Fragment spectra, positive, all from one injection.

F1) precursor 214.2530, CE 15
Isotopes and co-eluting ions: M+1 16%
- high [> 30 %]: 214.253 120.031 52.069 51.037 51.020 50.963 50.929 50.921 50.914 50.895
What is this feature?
Best ion formula, uncertain: C14H32N+. Some main peaks are unassigned, so the spectrum may be mixed. Elutes at 27.8 min.

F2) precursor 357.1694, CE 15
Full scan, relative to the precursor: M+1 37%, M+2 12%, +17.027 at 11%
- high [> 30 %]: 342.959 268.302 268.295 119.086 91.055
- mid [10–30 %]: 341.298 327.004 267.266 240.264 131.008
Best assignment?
Best ion formula, uncertain: C21H25O5+. Some main peaks are unassigned, so the spectrum may be mixed. Elutes at 27.9 min.

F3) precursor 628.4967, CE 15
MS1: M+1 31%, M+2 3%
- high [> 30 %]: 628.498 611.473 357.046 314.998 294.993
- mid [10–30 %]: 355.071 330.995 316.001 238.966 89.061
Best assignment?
Mass differences fit NH3 to 611.473. Elutes at 26.6 min.

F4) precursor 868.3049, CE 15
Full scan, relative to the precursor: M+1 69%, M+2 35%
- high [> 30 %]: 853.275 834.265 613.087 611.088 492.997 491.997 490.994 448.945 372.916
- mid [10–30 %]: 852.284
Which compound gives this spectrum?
Unassigned. Elutes at 27.1 min.

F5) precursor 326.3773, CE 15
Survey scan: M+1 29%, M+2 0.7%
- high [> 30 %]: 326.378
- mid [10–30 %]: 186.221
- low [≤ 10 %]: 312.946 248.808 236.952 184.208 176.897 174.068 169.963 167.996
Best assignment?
[M]+ of C22H48N; a weak lead is Didecyl-dimethylammonium, CCCCCCCCCC[N+](C)(C)CCCCCCCCCC or something close to it. Elutes at 26.7 min.

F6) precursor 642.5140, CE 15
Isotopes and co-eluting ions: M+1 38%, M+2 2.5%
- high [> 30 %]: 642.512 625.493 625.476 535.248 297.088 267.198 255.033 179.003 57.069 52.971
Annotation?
Not annotated. Elutes at 28.1 min.

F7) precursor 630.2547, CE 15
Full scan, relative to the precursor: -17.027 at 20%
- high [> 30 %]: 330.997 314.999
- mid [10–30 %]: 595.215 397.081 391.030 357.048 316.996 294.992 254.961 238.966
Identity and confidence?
Candidate ion formulas, none certain: C32H40NO12+ 0.30. Mass differences fit H2O + NH3 to 595.215. Elutes at 26.5 min.

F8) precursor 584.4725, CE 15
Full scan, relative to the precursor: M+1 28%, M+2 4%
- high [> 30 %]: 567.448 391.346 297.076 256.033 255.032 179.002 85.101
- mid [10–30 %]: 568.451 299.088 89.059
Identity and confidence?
Best ion formula, uncertain: C30H66NO9+. This spectrum alone may not be enough to confirm it. Elutes at 26.6 min.

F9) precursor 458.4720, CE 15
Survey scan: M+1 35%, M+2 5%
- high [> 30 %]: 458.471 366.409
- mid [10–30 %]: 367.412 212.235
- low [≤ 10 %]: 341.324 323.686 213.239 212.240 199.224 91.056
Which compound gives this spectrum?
Ion C32H60N+, likely [M]+ of C32H60N; structure open. Class: Benzene and substituted derivatives. Elutes at 27.0 min.
Assigned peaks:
91.056 C7H7+
212.235 C14H30N+
366.409 C25H52N+
458.471 C32H60N+ (precursor)
Candidates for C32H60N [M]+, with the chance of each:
benzyl-didodecyl-methylazanium, CCCCCCCCCCCC[N+](C)(CCCCCCCCCCCC)Cc1ccccc1, p=0.38
benzyl-dimethyl-tricosylazanium, CCCCCCCCCCCCCCCCCCCCCCC[N+](C)(C)Cc1ccccc1, p=0.15
something else, p=0.47

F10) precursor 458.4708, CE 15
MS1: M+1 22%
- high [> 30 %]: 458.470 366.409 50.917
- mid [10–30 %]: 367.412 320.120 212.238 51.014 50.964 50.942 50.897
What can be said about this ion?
Best ion formula, uncertain: C32H60N+. Elutes at 27.8 min.

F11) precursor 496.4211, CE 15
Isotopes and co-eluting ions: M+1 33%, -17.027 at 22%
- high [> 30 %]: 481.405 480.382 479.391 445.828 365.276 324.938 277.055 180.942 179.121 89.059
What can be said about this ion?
Best ion formula, uncertain: C26H58NO7+. This spectrum alone may not be enough to confirm it. Some main peaks are unassigned, so the spectrum may be mixed. Elutes at 26.8 min.

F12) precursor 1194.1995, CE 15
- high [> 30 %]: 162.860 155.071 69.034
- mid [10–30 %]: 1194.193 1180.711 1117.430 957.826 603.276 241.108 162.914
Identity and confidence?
Reads as multiply charged ion. This ion alone may not settle the call. The spectrum may be mixed. Elutes at 28.1 min.

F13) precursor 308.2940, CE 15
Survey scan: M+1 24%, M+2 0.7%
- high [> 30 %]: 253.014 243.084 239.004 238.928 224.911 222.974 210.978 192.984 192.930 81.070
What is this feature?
No confident match or formula. Elutes at 26.6 min.

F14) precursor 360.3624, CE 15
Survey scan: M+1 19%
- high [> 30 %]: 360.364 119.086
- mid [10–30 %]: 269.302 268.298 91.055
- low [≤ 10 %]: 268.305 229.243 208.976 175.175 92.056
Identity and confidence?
[M]+ of C25H46N; probably Cetalkonium, CCCCCCCCCCCCCCCC[N+](C)(C)Cc1ccccc1 or a near isomer. Class: Benzene and substituted derivatives. This scan alone may not settle the call. Elutes at 27.4 min.
Assigned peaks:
91.055 C7H7+
119.086 C9H11+
268.298 C18H38N+
360.364 C25H46N+ (precursor)
Candidates, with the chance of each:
Cetalkonium, CCCCCCCCCCCCCCCC[N+](C)(C)Cc1ccccc1 as [M]+, p=0.36
N-benzyloctadecan-1-amine, CCCCCCCCCCCCCCCCCCNCc1ccccc1 as [M+H]+, p=0.03
something else, p=0.61

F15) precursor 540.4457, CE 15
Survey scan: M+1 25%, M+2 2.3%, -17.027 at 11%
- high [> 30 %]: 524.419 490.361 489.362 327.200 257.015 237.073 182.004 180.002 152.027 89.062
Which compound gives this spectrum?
No annotation. Elutes at 26.7 min.

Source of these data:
Mass spectrometer: Waters SYNAPT G2-S
